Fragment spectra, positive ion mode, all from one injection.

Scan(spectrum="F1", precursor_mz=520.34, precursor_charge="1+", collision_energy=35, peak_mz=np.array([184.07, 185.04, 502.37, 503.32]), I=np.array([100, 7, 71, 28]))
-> Best ion formula, uncertain: C26H51NO7P+. A better scan would help confirm this. (p = 0.70). Observed at 39.7 min.

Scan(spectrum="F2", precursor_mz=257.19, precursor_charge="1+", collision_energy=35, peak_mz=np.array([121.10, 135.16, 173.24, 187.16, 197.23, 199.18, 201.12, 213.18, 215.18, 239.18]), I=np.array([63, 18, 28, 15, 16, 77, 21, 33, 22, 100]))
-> Best ion formula, uncertain: C18H25O+. The call may need more than this one scan. Observed at 39.7 min.

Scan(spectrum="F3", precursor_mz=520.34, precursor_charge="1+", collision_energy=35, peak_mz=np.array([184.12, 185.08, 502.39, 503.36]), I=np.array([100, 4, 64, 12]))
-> Best ion formula, uncertain: C26H51NO7P+. A better scan would help confirm this. Observed at 39.7 min.

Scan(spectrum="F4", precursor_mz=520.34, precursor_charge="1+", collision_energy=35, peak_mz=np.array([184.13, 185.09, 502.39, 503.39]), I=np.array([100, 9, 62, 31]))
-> Best ion formula, uncertain: C26H51NO7P+. A better scan would help confirm this. (p = 0.70). Observed at 39.7 min.

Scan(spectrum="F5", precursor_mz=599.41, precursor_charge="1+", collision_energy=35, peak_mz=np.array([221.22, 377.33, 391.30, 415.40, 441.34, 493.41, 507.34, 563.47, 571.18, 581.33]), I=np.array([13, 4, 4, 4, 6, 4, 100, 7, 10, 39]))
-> Best ion formula, uncertain: C40H55O4+. The call may need more than this one scan. Observed at 39.7 min.

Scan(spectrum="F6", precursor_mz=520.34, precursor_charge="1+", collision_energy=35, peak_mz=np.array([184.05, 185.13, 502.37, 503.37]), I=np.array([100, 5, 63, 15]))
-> Best ion formula, uncertain: C26H51NO7P+. A better scan would help confirm this. Observed at 39.7 min.

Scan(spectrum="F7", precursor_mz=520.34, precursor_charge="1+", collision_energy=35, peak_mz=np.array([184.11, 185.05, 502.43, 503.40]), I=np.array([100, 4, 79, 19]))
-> Best ion formula, uncertain: C26H51NO7P+. A better scan would help confirm this. (p = 0.70). Observed at 39.7 min.

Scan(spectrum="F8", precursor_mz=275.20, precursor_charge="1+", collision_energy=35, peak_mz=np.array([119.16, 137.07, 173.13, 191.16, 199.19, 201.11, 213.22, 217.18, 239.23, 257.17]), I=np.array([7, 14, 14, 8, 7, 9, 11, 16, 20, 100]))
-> Best ion formula, uncertain: C18H27O2+. The call may need more than this one scan. Observed at 39.7 min.

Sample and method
Listed for the study as a whole: Physcomitrium patens, blank sample
MS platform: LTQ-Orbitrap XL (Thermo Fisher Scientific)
Sample: strain: Gransden; organism: Physcomitrium patens; treatment: control
Dataset: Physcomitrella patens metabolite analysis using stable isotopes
